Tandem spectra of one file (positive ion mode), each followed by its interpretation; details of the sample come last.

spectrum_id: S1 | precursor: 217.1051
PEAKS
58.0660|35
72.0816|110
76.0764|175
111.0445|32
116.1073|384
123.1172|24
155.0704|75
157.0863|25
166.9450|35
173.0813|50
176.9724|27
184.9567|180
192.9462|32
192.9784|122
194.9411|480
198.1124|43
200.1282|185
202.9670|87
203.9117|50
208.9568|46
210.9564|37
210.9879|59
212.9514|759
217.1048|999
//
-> Small ions: 76.0764 C3H10NO+, 72.0816 C4H10N+. Elutes at 139 s.

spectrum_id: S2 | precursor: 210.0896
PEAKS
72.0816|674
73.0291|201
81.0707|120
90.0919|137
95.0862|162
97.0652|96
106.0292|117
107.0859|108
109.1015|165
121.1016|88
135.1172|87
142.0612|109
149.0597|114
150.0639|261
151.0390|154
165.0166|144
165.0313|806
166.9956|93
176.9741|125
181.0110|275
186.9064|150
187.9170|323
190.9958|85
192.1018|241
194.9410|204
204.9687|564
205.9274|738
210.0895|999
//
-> Losses from the precursor: C2H7N to 165.0313. Small ions: 107.0859 C8H11+, 97.0652 C6H9O+, 95.0862 C7H11+, 90.0919 C4H12NO+, 81.0707 C6H9+, 73.0291 C3H5O2+, 72.0816 C4H10N+. Elutes at 140 s.

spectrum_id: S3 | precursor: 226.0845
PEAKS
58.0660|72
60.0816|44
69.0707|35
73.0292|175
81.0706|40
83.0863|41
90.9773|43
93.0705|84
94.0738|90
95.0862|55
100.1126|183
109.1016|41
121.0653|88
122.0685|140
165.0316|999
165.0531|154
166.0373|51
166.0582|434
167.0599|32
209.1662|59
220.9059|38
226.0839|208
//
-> Small ions: 121.0653 C8H9O+, 100.1126 C6H14N+, 95.0862 C7H11+, 93.0705 C7H9+, 73.0292 C3H5O2+, 58.0660 C3H8N+. Elutes at 141 s.

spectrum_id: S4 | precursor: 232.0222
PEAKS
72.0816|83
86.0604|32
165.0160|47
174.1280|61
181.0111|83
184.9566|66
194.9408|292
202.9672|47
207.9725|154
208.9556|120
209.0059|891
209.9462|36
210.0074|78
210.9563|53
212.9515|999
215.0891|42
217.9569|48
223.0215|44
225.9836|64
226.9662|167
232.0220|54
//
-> No annotation. Elutes at 142 s.

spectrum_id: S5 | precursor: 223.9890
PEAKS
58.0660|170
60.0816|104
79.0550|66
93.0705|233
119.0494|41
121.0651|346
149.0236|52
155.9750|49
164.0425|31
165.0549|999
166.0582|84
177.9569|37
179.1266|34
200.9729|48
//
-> No annotation. Elutes at 143 s.

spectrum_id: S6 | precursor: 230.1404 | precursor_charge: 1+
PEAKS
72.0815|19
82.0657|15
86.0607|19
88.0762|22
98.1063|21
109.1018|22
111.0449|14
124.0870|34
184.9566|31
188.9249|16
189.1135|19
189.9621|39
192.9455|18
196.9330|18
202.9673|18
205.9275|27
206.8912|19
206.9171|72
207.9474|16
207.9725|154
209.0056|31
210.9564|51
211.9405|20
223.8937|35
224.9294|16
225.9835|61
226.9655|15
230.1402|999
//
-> Small ions: 124.0870 C6H10N3+, 111.0449 C6H7O2+, 109.1018 C8H13+, 88.0762 C4H10NO+, 86.0607 C4H8NO+, 82.0657 C5H8N+, 72.0815 C4H10N+. Elutes at 145 s.

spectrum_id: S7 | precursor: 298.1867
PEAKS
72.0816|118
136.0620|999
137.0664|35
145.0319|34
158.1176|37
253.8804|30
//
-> Tentative composition C12H28NO7+. This spectrum alone may not be enough to confirm it. Some main peaks are unassigned, so the spectrum may be mixed. Elutes at 151 s.

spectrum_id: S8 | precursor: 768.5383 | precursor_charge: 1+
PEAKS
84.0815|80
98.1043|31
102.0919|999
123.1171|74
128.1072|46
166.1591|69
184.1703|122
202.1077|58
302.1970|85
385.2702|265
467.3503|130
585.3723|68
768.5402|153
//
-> Small ions: 166.1591 C11H20N+, 123.1171 C9H15+, 102.0919 C5H12NO+, 84.0815 C5H10N+. Elutes at 153 s.

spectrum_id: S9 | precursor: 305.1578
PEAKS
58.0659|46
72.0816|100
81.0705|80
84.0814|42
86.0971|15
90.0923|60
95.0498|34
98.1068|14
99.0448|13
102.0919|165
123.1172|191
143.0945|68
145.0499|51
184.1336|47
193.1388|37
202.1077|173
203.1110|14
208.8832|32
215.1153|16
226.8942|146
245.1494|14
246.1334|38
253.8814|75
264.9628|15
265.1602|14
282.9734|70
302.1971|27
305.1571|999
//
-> Small ions: 123.1172 C9H15+, 102.0919 C5H12NO+, 99.0448 C5H7O2+, 95.0498 C6H7O+, 90.0923 C4H12NO+, 86.0971 C5H12N+, 84.0814 C5H10N+, 81.0705 C6H9+, 72.0816 C4H10N+, 58.0659 C3H8N+. Possible markers: 84.0814 (lysine or pipecolate immonium). Elutes at 157 s.

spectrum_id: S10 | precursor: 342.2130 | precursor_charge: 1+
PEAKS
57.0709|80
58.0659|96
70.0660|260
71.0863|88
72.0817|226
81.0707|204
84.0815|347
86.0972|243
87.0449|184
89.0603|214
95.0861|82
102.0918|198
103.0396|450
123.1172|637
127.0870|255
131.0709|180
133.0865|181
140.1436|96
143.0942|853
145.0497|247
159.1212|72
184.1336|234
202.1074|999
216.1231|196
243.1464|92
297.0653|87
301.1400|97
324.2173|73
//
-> Small ions: 140.1436 C9H18N+, 133.0865 C6H13O3+, 131.0709 C6H11O3+, 123.1172 C9H15+, 103.0396 C4H7O3+, 102.0918 C5H12NO+, 95.0861 C7H11+, 89.0603 C4H9O2+, 87.0449 C4H7O2+, 86.0972 C5H12N+, 84.0815 C5H10N+, 81.0707 C6H9+, 72.0817 C4H10N+, 71.0863 C5H11+, 70.0660 C4H8N+, 58.0659 C3H8N+, 57.0709 C4H9+. Possible markers: 133.0865 (polyethylene glycol unit), 89.0603 (polyethylene glycol unit), 86.0972 (leucine or isoleucine immonium). Formula candidates: C14H32NO8+ (79% of fragment height). Elutes at 157 s.

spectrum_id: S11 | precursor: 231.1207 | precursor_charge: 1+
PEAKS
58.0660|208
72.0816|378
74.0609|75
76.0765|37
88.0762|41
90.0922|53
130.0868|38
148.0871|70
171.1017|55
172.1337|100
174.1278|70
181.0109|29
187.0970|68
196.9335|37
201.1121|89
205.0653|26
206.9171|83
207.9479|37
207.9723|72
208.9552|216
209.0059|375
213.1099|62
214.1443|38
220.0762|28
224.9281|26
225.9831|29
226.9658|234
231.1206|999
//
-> Losses from the precursor: H2O to 213.1099. Small ions: 148.0871 C8H10N3+, 90.0922 C4H12NO+, 88.0762 C4H10NO+, 76.0765 C3H10NO+, 74.0609 C3H8NO+, 72.0816 C4H10N+, 58.0660 C3H8N+. Elutes at 159 s.

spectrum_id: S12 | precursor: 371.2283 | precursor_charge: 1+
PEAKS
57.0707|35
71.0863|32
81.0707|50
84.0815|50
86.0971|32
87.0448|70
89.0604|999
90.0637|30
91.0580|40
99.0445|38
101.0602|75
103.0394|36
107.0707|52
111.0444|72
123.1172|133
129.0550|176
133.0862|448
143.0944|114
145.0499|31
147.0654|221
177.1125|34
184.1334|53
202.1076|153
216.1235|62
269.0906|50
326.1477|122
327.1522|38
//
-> [M+H]+ of C16H34O9; best candidate, uncertain: Octaethylene glycol, OCCOCCOCCOCCOCCOCCOCCOCCO. This ion alone may not settle the call. Estimated probability 0.52. Elutes at 162 s.
Peak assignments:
- 81.0707 C6H9+
- 87.0448 C4H7O2+
- 89.0604 C4H9O2+
- 101.0602 C5H9O2+
- 107.0707 C4H11O3+
- 111.0444 C6H7O2+
- 123.1172 C9H15+
- 129.0550 C6H9O3+
- 133.0862 C6H13O3+
- 147.0654 C6H11O4+

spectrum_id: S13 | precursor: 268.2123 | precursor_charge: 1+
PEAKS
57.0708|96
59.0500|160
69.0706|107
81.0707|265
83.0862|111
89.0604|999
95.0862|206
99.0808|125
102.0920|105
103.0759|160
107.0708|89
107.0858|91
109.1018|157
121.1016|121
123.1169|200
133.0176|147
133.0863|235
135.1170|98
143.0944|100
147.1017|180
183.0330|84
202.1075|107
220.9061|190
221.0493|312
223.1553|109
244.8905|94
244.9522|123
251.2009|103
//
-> Tentative composition C12H30NO5+. This spectrum alone may not be enough to confirm it. Estimated probability 0.62. Elutes at 163 s.
Peak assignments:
- 57.0708 C4H9+
- 59.0500 C3H7O+
- 69.0706 C5H9+
- 81.0707 C6H9+
- 83.0862 C6H11+
- 89.0604 C4H9O2+
- 95.0862 C7H11+
- 99.0808 C6H11O+
- 103.0759 C5H11O2+
- 107.0708 C4H11O3+
- 107.0858 C8H11+
- 109.1018 C8H13+
- 121.1016 C9H13+
- 123.1169 C9H15+
- 133.0863 C6H13O3+
- 135.1170 C10H15+
- 147.1017 C7H15O3+
- 223.1553 C10H23O5+

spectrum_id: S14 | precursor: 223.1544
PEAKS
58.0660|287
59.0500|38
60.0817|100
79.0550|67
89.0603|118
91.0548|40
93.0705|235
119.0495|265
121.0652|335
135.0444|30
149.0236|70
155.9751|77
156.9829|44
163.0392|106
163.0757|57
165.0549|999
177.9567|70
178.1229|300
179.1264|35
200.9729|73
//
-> Tentative composition C10H23O5+. Some main peaks are unassigned, so the spectrum may be mixed. Elutes at 163 s.

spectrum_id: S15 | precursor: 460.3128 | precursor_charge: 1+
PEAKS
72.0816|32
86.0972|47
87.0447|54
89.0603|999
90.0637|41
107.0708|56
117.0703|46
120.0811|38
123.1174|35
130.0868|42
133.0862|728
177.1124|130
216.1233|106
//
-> C20H46NO10+; most likely C20H42O10 as [M+NH4]+. No structure assigned. Likely class: Organooxygen compounds. Estimated probability 0.79. Elutes at 164 s.
Chance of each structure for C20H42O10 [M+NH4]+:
- PEG-10EO, CCOCCOCCOCCOCCOCCOCCOCCOCCOCCO, p=0.30
- OCCOCCOCCOCCOCCCCOCCOCCOCCOCCO, p=0.28
- other, p=0.42
Peak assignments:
- 87.0447 C4H7O2+
- 89.0603 C4H9O2+
- 107.0708 C4H11O3+
- 117.0703 C9H9+
- 133.0862 C6H13O3+
- 177.1124 C8H17O4+
- 216.1233 C10H18NO4+

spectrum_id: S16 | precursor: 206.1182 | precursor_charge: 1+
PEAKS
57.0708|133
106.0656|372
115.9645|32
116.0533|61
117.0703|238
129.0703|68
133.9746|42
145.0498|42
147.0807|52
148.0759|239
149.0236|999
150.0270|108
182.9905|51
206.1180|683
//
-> Tentative composition C12H16NO2+. Elutes at 165 s.

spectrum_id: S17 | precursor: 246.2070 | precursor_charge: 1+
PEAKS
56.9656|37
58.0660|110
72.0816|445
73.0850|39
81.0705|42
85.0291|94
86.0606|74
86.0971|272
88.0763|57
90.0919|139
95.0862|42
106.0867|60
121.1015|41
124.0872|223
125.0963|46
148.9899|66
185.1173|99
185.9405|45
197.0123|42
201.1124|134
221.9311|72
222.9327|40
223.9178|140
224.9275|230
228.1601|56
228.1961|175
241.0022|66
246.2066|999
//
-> Tentative composition C13H28NO3+. Estimated probability 0.68. Elutes at 165 s.
Peak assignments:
- 58.0660 C3H8N+
- 72.0816 C4H10N+
- 81.0705 C6H9+
- 85.0291 C4H5O2+
- 86.0606 C4H8NO+
- 86.0971 C5H12N+
- 88.0763 C4H10NO+
- 90.0919 C4H12NO+
- 95.0862 C7H11+
- 106.0867 C4H12NO2+
- 121.1015 C9H13+
- 125.0963 C8H13O+
- 228.1961 C13H26NO2+
- 246.2066 C13H28NO3+ (precursor)

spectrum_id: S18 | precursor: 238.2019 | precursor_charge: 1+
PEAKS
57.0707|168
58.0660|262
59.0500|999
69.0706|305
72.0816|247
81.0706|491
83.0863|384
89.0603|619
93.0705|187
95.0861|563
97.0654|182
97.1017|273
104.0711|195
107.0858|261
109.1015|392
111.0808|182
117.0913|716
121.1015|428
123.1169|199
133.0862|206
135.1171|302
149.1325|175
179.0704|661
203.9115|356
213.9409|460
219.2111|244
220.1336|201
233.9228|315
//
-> No confident match or formula. Elutes at 166 s.

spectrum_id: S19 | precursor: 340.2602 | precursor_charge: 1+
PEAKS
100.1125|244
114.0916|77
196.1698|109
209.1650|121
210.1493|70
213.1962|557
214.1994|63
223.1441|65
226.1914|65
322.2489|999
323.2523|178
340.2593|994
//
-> C18H34N3O3+; most likely C18H33N3O3 as [M+H]+. No structure assigned. Estimated probability 0.90. Elutes at 166 s.
Chance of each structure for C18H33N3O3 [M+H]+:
- O=C1CCCCCNC(=O)CCCCC(=O)NCCCCCCN1 (in silico), p=0.17
- O=C1CCCCCNC(=O)CCCCCNC(=O)CCCCCN1, p=0.12
- other, p=0.71
Peak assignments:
- 100.1125 C6H14N+
- 114.0916 C6H12NO+
- 196.1698 C12H22NO+
- 209.1650 C12H21N2O+
- 210.1493 C12H20NO2+
- 213.1962 C12H25N2O+
- 223.1441 C12H19N2O2+
- 226.1914 C12H24N3O+
- 322.2489 C18H32N3O2+
- 340.2593 C18H34N3O3+ (precursor)

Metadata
Organism: Mus musculus
MS platform: Q Exactive Plus
Strain: Neuro-2a
Treatment: acetamiprid
Material: cells
Dataset: Integrated non-targeted lipidomics and metabolomics analyses for fluctuations of neonicotinoids imidacloprid and acetamiprid on Neuro-2a cells
Tags: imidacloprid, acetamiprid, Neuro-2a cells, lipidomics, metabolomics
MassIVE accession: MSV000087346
